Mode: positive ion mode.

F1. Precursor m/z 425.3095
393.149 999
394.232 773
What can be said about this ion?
The ion is C21H45O8+. A better scan would help confirm this. Eluted at 6.4 min.

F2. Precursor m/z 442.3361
57.033 66 C3H5O+
59.049 646 C3H7O+
73.064 34
99.079 42 C6H11O+
115.074 97 C6H11O2+
117.054 179 C5H9O3+
117.090 999 C6H13O2+
131.069 165 C6H11O3+
157.085 30
175.132 334 C9H19O3+
200.850 32
213.250 33
233.174 73 C12H25O4+
236.164 30
251.182 41
265.800 33
355.234 33
396.179 46
410.156 32
410.227 180
424.170 71
424.277 44
431.993 79
What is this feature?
[M+NH4]+ of C21H44O8, probably PPG (7), CC(O)COC(C)COC(C)COC(C)COC(C)COC(C)COC(C)CO. Class: Organooxygen compounds. Eluted at 6.4 min.
Possible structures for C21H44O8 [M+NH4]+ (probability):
- PPG (7), CC(O)COC(C)COC(C)COC(C)COC(C)COC(C)COC(C)CO: 88%
- something else: 12%

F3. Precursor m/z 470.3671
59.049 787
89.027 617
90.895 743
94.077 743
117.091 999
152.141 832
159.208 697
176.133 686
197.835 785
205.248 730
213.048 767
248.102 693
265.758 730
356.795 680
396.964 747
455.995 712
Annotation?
The ion is C23H52NO8+. A better scan would help confirm this. Eluted at 6.5 min.

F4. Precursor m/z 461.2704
389.249 279 C18H38NaO7+
390.252 50
461.270 999 C21H42NaO9+ (precursor)
What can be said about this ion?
[M+Na]+ of C21H42O9; best candidate, uncertain: CCCCCCOCCOCCOCCOCCOCCOCCOCCC(=O)O. Eluted at 6.6 min.
Possible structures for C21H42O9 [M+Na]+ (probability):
- CCCCCCOCCOCCOCCOCCOCCOCCOCCC(=O)O: 51%
- CC(O)COC(C)COC(C)COC(C)COC(C)COC(C)COCCC(=O)O: 3%
- something else: 46%

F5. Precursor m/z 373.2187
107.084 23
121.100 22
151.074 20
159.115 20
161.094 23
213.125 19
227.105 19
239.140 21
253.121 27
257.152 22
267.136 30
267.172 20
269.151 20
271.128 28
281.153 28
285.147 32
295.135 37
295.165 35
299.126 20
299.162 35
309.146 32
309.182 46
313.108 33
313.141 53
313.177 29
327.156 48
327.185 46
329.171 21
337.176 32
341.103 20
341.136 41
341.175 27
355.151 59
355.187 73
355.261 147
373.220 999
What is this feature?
Low-mass fragments fit 159.115 C12H15+. Eluted at 6.6 min.

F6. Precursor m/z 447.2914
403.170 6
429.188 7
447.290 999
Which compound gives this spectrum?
The ion is C21H44NaO8+. This ion alone may not settle the call. Eluted at 6.7 min.

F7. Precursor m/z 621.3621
339.168 31
371.194 410 C21H27N2O4+
372.202 999 C21H28N2O4+•
373.201 31
496.277 204 C28H38N3O5+
497.284 134 C28H39N3O5+•
621.366 97 C35H49N4O6+ (precursor)
Best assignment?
Likely formula C35H48N4O6 ([M+H]+, ion C35H49N4O6+). Class: Tetrapyrroles and derivatives. Eluted at 6.7 min.
Possible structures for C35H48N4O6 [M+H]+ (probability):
- CCC1=C(C)C(Cc2[nH]c(C=C3N=C(CC4NC(=O)C(C)C4CC)C(C)=C3CCC(=O)OC)c(CCC(=O)OC)c2C)NC1=O (in silico): 18%
- something else: 82%

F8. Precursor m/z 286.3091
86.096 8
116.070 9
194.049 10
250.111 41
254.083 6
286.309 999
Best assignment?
Ion formula probably C18H40NO+. A better scan would help confirm this. Eluted at 6.7 min.

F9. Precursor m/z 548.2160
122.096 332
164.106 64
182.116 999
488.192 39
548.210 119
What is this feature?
Ranked ion formulas (unconfirmed): C20H38NO16+ (score 0.62, explains 96%); C33H30N3O5+ (score 0.19, explains 96%); C24H40NO9P2+ (score 0.16, explains 96%). If C20H38NO16+: fragment formulas: 182.116 C10H16NO2+, 164.106 C10H14NO+, 122.096 C8H12N+. Eluted at 6.7 min.

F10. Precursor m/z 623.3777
373.210 360 C21H29N2O4+
374.213 204 C16H30N4O6+•
498.293 999 C28H40N3O5+
499.296 868
500.299 118
623.378 178 C35H51N4O6+ (precursor)
Best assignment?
Ion formula probably C35H51N4O6+. Eluted at 6.7 min.

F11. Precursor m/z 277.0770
165.069 507 C13H9+
199.030 65 C13H8Cl+
217.084 18
217.121 34
231.137 20
241.100 101 C19H13+
242.108 136 C19H14+•
245.115 17
259.131 23
277.076 999 C19H14Cl+ (precursor)
What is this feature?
[M+H-H2O]+ of C19H15ClO; best candidate, uncertain: (2-Chlorophenyl)diphenylmethanol, OC(c1ccccc1)(c1ccccc1)c1ccccc1Cl. Class: Triphenyl compounds. Eluted at 6.8 min.
Possible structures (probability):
- (2-Chlorophenyl)diphenylmethanol, OC(c1ccccc1)(c1ccccc1)c1ccccc1Cl as [M+H-H2O]+: 69%
- (4-chlorophenyl)-diphenylmethanol, OC(c1ccccc1)(c1ccccc1)c1ccc(Cl)cc1 as [M+H-H2O]+: 7%
- 9-(2-chlorophenyl)-9H-fluorene, Clc1ccccc1C1c2ccccc2-c2ccccc21 as [M+H]+: 7%
- something else: 17%

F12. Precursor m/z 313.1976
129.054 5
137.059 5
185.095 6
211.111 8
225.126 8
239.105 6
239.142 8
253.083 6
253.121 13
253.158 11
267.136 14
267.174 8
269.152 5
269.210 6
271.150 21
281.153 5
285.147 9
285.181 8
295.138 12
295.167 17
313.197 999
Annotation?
The ion is C15H30NaO5+. This ion alone may not settle the call. Eluted at 6.8 min.

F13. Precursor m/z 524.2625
394.235 60 C25H32NO3+
395.239 15
420.251 163 C27H34NO3+
421.254 44
436.245 204 C27H34NO4+
437.249 56
438.252 7
464.240 59 C28H34NO5+
465.243 20
524.261 999 C30H38NO7+ (precursor)
Annotation?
Ion formula probably C30H38NO7+. Eluted at 6.8 min.

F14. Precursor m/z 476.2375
82.051 8
96.080 14 C6H10N+
107.048 9
113.059 8
123.079 10 C8H11O+
126.090 16 C7H12NO+
133.948 8
135.078 9
138.089 9
149.094 9
155.930 8
177.089 8
185.094 9
197.131 9 C15H17+
210.149 15
228.159 16 C12H22NO3+
249.123 11
277.117 91 C14H17N2O4+
278.100 14 C14H16NO5+
291.132 15 C15H19N2O4+
301.153 9 C17H21N2O3+
309.142 228 C15H21N2O5+
309.229 9
319.127 14 C16H19N2O5+
321.146 8
324.237 9
333.140 21
344.151 8
351.152 223 C17H23N2O6+
384.145 9
404.230 25
416.215 226 C22H30N3O5+
444.151 9
444.208 79 C23H30N3O6+
455.994 9
476.239 999 C24H34N3O7+ (precursor)
What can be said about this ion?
Ion formula probably C24H34N3O7+. Eluted at 6.8 min.

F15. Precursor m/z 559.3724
523.350 11 C32H47N2O4+
541.360 246 C32H49N2O5+
542.363 148
559.370 999 C32H51N2O6+ (precursor)
What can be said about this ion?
Ion formula probably C32H51N2O6+. Eluted at 6.8 min.
Possible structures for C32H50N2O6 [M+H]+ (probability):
- CC1CC(C)CC(C)C(O)C(C#N)=CC=CCC(C2CCCC2C(=O)N2CCOCC2)OC(=O)CC(O)C(C)C1: 12%
- CC1(C)CC(C(CC(=O)O)NC(=O)CON=C2C=C3CCC4C(CCC5(C)C4CCC5(C)O)C3(C)CC2)CCO1: 4%
- something else: 84%

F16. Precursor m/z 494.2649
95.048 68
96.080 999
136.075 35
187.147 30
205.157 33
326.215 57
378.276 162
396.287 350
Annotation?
Losses from the precursor: H3PO4 to 396.287. Low-mass fragments fit 96.080 C6H10N+, 95.048 C6H7O+. Eluted at 6.8 min.

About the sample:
Source given for the study: environmental samples
MS platform: LTQ Orbitrap Elite
Material: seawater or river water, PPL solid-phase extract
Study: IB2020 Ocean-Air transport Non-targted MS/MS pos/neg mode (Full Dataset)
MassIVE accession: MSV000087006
